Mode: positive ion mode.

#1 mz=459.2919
m/z 87.0437 → 1 "C4H7O2+" | 89.0590 → 11 "C4H9O2+" | 107.0702 → 1 "C4H11O3+" | 133.0851 → 8 "C6H13O3+" | 177.1112 → 1 "C8H17O4+" | 261.1304 → 1 | 315.1754 → 3 "C14H28NaO6+" | 379.2422 → 1 | 459.2890 → 100 "C22H44NaO8+ precursor"
Result: Ion C22H44NaO8+, likely [M+Na]+ of C22H44O8; structure open. A better scan would help confirm this. Retention time: 8.9 min.
Structure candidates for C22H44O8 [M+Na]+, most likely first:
CCCCCCCC(=O)OCCOCCOCCOCCOCCOCCOCC 0.21
CCCCC(CC)C(=O)OCCOCCOCCOCCOCCOCCOCC 0.06
not listed 0.73

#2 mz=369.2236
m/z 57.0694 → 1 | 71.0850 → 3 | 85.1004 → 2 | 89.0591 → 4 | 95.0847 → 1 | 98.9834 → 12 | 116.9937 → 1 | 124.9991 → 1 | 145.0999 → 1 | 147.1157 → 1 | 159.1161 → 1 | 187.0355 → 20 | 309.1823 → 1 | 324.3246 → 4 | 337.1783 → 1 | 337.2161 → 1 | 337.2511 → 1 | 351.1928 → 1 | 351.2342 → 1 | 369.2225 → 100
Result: Small ions: 89.0591 C4H9O2+, 85.1004 C6H13+, 71.0850 C5H11+, 57.0694 C4H9+. Commonly read as 89.0591 (polyethylene glycol unit), though other structures fit. Ranked ion formulas (unconfirmed): C18H34NaO6+ 0.28. Retention time: 9.6 min.

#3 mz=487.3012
m/z 57.0701 → 9 "C4H9+" | 71.0849 → 19 "C5H11+" | 73.0641 → 3 | 85.1005 → 19 "C6H13+" | 89.0590 → 57 "C4H9O2+" | 97.1004 → 4 "C7H13+" | 98.9834 → 4 | 99.1161 → 3 | 107.0694 → 3 | 117.0903 → 4 | 124.9990 → 100 "C2H6O4P+" | 133.0851 → 47 "C6H13O3+" | 143.0096 → 4 "C2H8O5P+" | 169.0251 → 75 "C4H10O5P+" | 177.1112 → 8 "C8H17O4+" | 187.0354 → 8 "C4H12O6P+" | 213.0510 → 16 "C6H14O6P+" | 231.0616 → 11 "C6H16O7P+" | 257.0772 → 12 "C8H18O7P+" | 275.0875 → 9 "C8H20O8P+" | 301.1024 → 4 | 319.1134 → 19 "C10H24O9P+"
Result: Tentatively CCCCCCCCCCCCOCCOCCOCCOCCOCCOP(=O)(O)O or a related isomer (C22H47O9P, [M+H]+). Class: Organic phosphoric acids and derivatives. Retention time: 9.7 min.
Structure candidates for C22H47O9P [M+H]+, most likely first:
CCCCCCCCCCCCOCCOCCOCCOCCOCCOP(=O)(O)O 0.66
not listed 0.34

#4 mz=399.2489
m/z 57.0694 → 18 "C4H9+" | 71.0849 → 32 "C5H11+" | 73.0643 → 4 "C4H9O+" | 83.0848 → 4 | 85.1005 → 30 "C6H13+" | 89.0590 → 87 "C4H9O2+" | 97.1004 → 5 "C7H13+" | 98.9834 → 15 "H4O4P+" | 99.1161 → 3 | 107.0695 → 6 "C4H11O3+" | 111.1160 → 4 "C8H15+" | 117.0904 → 5 "C6H13O2+" | 124.9990 → 72 "C2H6O4P+" | 133.0851 → 89 "C6H13O3+" | 134.0884 → 3 | 143.0095 → 11 "C2H8O5P+" | 169.0251 → 42 "C4H10O5P+" | 187.0355 → 23 "C4H12O6P+" | 213.0512 → 7 "C6H14O6P+" | 231.0616 → 100 "C6H16O7P+" | 232.0653 → 4 | 399.2512 → 14 "C18H40O7P+ precursor"
Result: Tentatively 2-[2-(2-dodecoxyethoxy)ethoxy]ethyl dihydrogen phosphate, CCCCCCCCCCCCOCCOCCOCCOP(=O)(O)O or a related isomer (C18H39O7P, [M+H]+). Class: Organic phosphoric acids and derivatives. Retention time: 9.5 min.
Structure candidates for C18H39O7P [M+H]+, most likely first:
2-[2-(2-dodecoxyethoxy)ethoxy]ethyl dihydrogen phosphate, CCCCCCCCCCCCOCCOCCOCCOP(=O)(O)O 0.39
not listed 0.61

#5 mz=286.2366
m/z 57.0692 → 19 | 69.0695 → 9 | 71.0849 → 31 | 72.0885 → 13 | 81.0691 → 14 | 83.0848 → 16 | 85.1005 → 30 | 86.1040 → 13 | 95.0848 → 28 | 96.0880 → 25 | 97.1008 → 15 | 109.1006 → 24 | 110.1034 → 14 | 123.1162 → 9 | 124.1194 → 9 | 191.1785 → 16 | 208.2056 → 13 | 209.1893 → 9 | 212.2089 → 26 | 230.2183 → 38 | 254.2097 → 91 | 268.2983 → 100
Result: Neutral losses: CH4O to 254.2097. Small ions: 123.1162 C9H15+, 109.1006 C8H13+, 97.1008 C7H13+, 95.0848 C7H11+, 85.1005 C6H13+, 83.0848 C6H11+, 81.0691 C6H9+, 71.0849 C5H11+, 69.0695 C5H9+, 57.0692 C4H9+. Retention time: 8.9 min.

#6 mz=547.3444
m/z 87.0434 → 8 "C4H7O2+" | 89.0589 → 88 "C4H9O2+" | 107.0696 → 6 "C4H11O3+" | 109.1004 → 2 | 117.0903 → 2 | 121.1003 → 2 | 130.0862 → 2 | 131.0701 → 3 | 133.0850 → 64 "C6H13O3+" | 177.1110 → 9 "C8H17O4+" | 184.0729 → 2 | 299.1219 → 2 | 547.3444 → 100 "C26H52NaO10+ precursor"
Result: Tentative composition C26H52NaO10+. This ion alone may not settle the call. Retention time: 9.1 min.

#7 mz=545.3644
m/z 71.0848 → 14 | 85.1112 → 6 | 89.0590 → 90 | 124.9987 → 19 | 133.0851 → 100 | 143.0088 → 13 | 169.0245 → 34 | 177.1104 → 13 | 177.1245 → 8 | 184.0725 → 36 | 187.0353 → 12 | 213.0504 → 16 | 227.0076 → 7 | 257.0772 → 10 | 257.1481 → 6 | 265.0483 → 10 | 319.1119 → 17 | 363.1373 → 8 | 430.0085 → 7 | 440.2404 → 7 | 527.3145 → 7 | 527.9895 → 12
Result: Small ions: 133.0851 C6H13O3+, 89.0590 C4H9O2+, 71.0848 C5H11+. Commonly read as 133.0851 (polyethylene glycol unit), 89.0590 (polyethylene glycol unit), though other structures fit. Retention time: 8.9 min.

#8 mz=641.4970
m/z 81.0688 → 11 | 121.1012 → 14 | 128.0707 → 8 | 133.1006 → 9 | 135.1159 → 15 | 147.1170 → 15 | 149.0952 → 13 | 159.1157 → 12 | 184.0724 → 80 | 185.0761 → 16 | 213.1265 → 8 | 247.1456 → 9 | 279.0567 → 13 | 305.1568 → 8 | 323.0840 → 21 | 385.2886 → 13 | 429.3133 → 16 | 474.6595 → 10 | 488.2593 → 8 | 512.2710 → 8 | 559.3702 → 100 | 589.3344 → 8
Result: Small ions: 159.1157 C12H15+, 149.0952 C10H13O+, 135.1159 C10H15+, 133.1006 C10H13+, 81.0688 C6H9+. Retention time: 9.1 min.

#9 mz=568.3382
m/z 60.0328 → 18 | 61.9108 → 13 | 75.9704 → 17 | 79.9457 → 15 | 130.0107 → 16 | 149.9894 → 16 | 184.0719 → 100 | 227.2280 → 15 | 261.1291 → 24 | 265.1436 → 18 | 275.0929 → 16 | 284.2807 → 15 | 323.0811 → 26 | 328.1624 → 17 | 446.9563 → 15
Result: A weak lead: LPC 22:6, C30H50NO7P, [M+H]+. Retention time: 9.0 min.

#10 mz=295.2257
m/z 71.0849 → 3 "C5H11+" | 81.0693 → 2 | 93.0692 → 2 | 95.0848 → 3 "C7H11+" | 99.0798 → 5 "C6H11O+" | 107.0845 → 2 | 109.1005 → 2 | 121.1004 → 5 "C9H13+" | 133.1004 → 3 "C10H13+" | 135.1162 → 3 "C10H15+" | 137.0954 → 4 "C9H13O+" | 139.1110 → 3 "C9H15O+" | 149.1320 → 2 | 151.1109 → 9 "C10H15O+" | 161.1317 → 3 "C12H17+" | 179.1420 → 5 "C12H19O+" | 221.1524 → 5 "C14H21O2+ loss of C4H10O" | 249.2204 → 3 "C17H29O+ loss of CH2O2" | 259.2041 → 2 | 263.1626 → 4 | 277.2148 → 63 "C18H29O2+ loss of H2O" | 295.2253 → 100 "C18H31O3+ precursor"
Result: A weak lead: FA 18:3;O, C18H30O3, [M+H]+. Retention time: 9.0 min.

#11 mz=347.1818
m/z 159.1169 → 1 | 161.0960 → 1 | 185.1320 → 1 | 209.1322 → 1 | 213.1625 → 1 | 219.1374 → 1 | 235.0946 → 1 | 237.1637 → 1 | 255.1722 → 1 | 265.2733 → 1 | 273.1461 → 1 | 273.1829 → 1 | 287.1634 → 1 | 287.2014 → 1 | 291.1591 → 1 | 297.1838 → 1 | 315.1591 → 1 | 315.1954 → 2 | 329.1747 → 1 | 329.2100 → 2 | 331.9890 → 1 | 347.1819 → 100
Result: Tentative composition C18H28NaO5+. Retention time: 9.0 min.

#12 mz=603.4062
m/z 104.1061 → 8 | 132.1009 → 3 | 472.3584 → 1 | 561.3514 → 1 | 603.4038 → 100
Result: Tentative composition C30H60NaO10+. This ion alone may not settle the call. Retention time: 9.5 min.

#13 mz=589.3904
m/z 59.0881 → 10 | 75.9825 → 10 | 80.0705 → 15 | 89.0590 → 100 "C4H9O2+" | 124.9985 → 42 | 133.0853 → 73 "C6H13O3+" | 149.0633 → 11 | 169.0252 → 53 | 177.1104 → 21 "C8H17O4+" | 213.0511 → 23 | 257.8521 → 10 | 340.7793 → 11 | 352.0367 → 11 | 363.1380 → 19 | 433.2217 → 12 | 440.8679 → 12 | 455.1859 → 11 | 459.2296 → 18 | 512.3344 → 12 | 527.2943 → 48 | 545.2983 → 11 | 583.3351 → 11
Result: Ion C29H58NaO10+, likely [M+Na]+ of C29H58O10; structure open. Class: Carboxylic acids and derivatives. Retention time: 8.9 min.
Structure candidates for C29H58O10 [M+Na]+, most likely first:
CCCCCCCCCCCCCOCCOCCOCCOCCOCCOCCOCCOCC(=O)O 0.38
not listed 0.62

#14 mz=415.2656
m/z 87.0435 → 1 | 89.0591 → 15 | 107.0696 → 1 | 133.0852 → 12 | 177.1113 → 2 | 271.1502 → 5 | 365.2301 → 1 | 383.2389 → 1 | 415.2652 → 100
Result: Ranked ion formulas (unconfirmed): C20H40NaO7+ 0.61. If right, neutral C20H40O7, [M+Na]+. Under C20H40NaO7+: fragments: 383.2389 C19H36NaO6+, 271.1502 C12H24NaO5+, 177.1113 C8H17O4+, 133.0852 C6H13O3+, 107.0696 C4H11O3+, 89.0591 C4H9O2+, 87.0435 C4H7O2+. Retention time: 8.9 min.

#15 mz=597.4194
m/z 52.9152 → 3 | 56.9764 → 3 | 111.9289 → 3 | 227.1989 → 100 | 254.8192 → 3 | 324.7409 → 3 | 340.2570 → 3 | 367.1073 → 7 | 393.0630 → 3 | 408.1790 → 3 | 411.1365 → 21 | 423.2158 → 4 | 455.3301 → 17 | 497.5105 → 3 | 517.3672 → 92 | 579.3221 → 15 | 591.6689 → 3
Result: Tentative composition C30H61O11+. A better scan would help confirm this. Retention time: 9.8 min.

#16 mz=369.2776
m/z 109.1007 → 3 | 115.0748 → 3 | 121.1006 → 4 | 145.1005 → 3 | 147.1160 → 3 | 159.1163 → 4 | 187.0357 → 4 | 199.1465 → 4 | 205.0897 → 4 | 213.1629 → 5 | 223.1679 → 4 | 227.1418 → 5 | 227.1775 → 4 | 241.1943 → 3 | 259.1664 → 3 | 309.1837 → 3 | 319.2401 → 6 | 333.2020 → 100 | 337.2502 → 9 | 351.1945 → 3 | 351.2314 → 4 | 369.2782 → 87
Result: Ion C25H37O2+, likely [M+H-2H2O]+ of C25H40O4; structure open. Some main peaks are unassigned, so the spectrum may be mixed. Retention time: 8.9 min.

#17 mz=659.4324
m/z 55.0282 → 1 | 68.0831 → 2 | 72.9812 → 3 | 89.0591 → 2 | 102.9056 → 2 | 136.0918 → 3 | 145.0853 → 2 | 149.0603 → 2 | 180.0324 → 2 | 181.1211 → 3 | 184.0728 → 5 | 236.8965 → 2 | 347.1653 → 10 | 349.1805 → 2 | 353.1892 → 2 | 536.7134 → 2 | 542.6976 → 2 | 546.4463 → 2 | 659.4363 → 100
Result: Small ions: 145.0853 C7H13O3+, 89.0591 C4H9O2+, 55.0282 C2H3N2+. Commonly read as 89.0591 (polyethylene glycol unit), though other structures fit. Retention time: 9.3 min.

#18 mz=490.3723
m/z 86.0958 → 1 | 104.1062 → 56 "C5H14NO+" | 105.1094 → 4 | 132.1011 → 16 "C6H14NO2+" | 133.1046 → 1 | 490.3712 → 100 "C26H52NO7+ precursor"
Result: [M+H]+ of C26H51NO7; probably LDGCC 16:0, CCCCCCCCCCCCCCCC(=O)OCC(O)COC(OCC[N+](C)(C)C)C(=O)[O-] or a near isomer. Retention time: 9.2 min.
Structure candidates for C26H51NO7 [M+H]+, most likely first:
LDGCC 16:0, CCCCCCCCCCCCCCCC(=O)OCC(O)COC(OCC[N+](C)(C)C)C(=O)[O-] 0.84
not listed 0.16

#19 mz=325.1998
m/z 81.0693 → 11 "C6H9+" | 85.0641 → 9 "C5H9O+" | 95.0849 → 11 "C7H11+" | 99.0798 → 21 "C6H11O+" | 107.0849 → 9 "C8H11+" | 119.0848 → 10 "C9H11+" | 121.1004 → 11 "C9H13+" | 123.0796 → 9 "C8H11O+" | 127.0746 → 18 "C7H11O2+" | 133.1003 → 14 "C10H13+" | 137.0953 → 41 "C9H13O+" | 143.0098 → 8 | 147.1160 → 19 "C11H15+" | 149.0953 → 11 "C10H13O+" | 165.1264 → 14 "C11H17O+" | 175.1471 → 11 "C13H19+" | 193.1577 → 9 "C13H21O+" | 209.1530 → 9 "C13H21O2+" | 221.1523 → 20 "C14H21O2+" | 275.1990 → 69 | 279.1942 → 11 "C17H27O3+ loss of CH2O2" | 293.2096 → 100
Result: Composition C18H29O5+; not identified further. Retention time: 9.0 min.

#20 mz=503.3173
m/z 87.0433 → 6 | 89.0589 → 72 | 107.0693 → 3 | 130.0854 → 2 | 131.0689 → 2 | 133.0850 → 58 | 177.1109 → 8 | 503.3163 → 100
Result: Small ions: 133.0850 C6H13O3+, 89.0589 C4H9O2+, 87.0433 C4H7O2+. Commonly read as 133.0850 (polyethylene glycol unit), 89.0589 (polyethylene glycol unit), though other structures fit. Ranked ion formulas (unconfirmed): C24H48NaO9+ 0.24. Retention time: 9.1 min.

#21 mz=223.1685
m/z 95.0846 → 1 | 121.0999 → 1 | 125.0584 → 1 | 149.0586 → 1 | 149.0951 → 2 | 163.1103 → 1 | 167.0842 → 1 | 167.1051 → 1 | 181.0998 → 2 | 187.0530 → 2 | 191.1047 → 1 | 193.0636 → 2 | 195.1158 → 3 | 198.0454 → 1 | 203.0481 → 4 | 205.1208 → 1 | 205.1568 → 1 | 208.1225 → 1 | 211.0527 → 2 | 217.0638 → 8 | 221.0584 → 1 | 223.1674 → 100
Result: Ion C14H23O2+, likely [M+H]+ of C14H22O2; structure open. Retention time: 9.3 min.

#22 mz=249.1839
m/z 137.0590 → 1 | 193.1213 → 38 "C12H17O2+ loss of C4H8" | 194.1246 → 3 | 249.1836 → 100 "C16H25O2+ precursor"
Result: Likely 3',5'-Bis(tert-butyl)-4'-hydroxyacetophenone, CC(=O)c1cc(C(C)(C)C)c(O)c(C(C)(C)C)c1 (C16H24O2, [M+H]+). Retention time: 9.4 min.
Structure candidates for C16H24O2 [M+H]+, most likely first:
3',5'-Bis(tert-butyl)-4'-hydroxyacetophenone, CC(=O)c1cc(C(C)(C)C)c(O)c(C(C)(C)C)c1 0.86
1-(3,5-dibutyl-4-hydroxyphenyl)ethanone, CCCCc1cc(C(C)=O)cc(CCCC)c1O 0.04
not listed 0.10

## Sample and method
Source given for the study: environmental samples
Acquired on: LTQ Orbitrap Elite
Material: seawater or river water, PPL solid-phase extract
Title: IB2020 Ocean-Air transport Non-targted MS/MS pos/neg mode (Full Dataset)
